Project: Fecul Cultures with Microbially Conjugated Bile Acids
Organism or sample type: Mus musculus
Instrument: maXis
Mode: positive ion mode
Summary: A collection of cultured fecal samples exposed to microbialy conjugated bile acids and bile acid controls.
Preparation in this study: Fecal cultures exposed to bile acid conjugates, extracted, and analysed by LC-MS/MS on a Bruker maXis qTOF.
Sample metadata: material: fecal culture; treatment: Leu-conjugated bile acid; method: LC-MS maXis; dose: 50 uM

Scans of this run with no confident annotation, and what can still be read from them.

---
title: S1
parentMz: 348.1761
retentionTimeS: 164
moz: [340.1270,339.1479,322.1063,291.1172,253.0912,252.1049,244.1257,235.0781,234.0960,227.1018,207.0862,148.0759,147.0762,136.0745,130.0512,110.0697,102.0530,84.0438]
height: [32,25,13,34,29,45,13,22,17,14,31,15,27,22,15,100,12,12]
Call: Small ions: 102.0530 C4H8NO2+, 84.0438 C4H6NO+.

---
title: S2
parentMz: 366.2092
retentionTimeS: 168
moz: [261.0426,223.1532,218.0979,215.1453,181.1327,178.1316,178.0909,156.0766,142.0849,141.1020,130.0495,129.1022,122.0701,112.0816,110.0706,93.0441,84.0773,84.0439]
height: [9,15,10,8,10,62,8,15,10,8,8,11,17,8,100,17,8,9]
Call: Small ions: 141.1020 C7H13N2O+, 129.1022 C6H13N2O+, 84.0439 C4H6NO+.

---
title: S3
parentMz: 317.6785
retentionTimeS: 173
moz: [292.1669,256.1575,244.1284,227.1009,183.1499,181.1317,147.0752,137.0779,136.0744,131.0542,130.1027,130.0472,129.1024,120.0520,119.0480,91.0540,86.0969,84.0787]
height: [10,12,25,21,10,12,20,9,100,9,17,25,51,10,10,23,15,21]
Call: Small ions: 91.0540 C7H7+, 86.0969 C5H12N+.

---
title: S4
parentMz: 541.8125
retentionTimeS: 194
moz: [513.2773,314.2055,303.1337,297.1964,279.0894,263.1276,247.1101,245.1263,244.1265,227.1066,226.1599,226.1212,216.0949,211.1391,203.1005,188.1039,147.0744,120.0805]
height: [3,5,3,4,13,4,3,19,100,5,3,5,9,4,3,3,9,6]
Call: Small ions: 147.0744 C5H11N2O3+, 120.0805 C8H10N+.

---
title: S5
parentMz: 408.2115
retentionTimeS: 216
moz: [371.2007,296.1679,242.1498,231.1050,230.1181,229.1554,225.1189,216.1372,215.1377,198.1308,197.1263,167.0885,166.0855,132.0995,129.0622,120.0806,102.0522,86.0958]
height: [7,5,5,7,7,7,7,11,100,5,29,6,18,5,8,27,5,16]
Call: Tentatively Glu-Ile-Phe, CCC(C)C(NC(=O)C(N)CCC(=O)O)C(=O)NC(Cc1ccccc1)C(=O)O or a related isomer (C20H29N3O6, [M+H]+). (p = 0.52).
Chance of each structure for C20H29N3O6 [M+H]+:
- Glu-Leu-Phe, CC(C)CC(NC(=O)C(N)CCC(=O)O)C(=O)NC(Cc1ccccc1)C(=O)O: 0.30
- Glu-Ile-Phe, CCC(C)C(NC(=O)C(N)CCC(=O)O)C(=O)NC(Cc1ccccc1)C(=O)O: 0.28
- none of these: 0.42

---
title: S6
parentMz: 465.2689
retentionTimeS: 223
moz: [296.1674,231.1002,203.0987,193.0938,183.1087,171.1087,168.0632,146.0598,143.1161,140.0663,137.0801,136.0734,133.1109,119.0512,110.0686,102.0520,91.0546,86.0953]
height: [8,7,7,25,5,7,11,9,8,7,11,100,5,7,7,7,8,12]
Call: Assigned ions: 168.0632 C8H10NO3+, 146.0598 C9H8NO+, 86.0953 C5H12N+. Best ion formula, uncertain: C23H37N4O6+. (p = 0.56)

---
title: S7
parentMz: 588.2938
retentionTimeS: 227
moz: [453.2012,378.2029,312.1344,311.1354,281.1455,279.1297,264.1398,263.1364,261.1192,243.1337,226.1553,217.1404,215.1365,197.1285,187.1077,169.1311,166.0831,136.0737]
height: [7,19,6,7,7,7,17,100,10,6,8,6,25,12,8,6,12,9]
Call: Best ion formula, uncertain: C24H42N7O10+. The call may need more than this one scan. (p = 0.58)

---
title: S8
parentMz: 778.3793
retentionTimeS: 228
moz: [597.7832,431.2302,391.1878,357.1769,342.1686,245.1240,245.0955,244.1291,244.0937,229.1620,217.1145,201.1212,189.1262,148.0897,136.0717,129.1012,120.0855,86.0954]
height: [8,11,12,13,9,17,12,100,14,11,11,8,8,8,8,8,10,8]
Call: Best ion formula, uncertain: C44H52N5O8+. (p = 0.52)
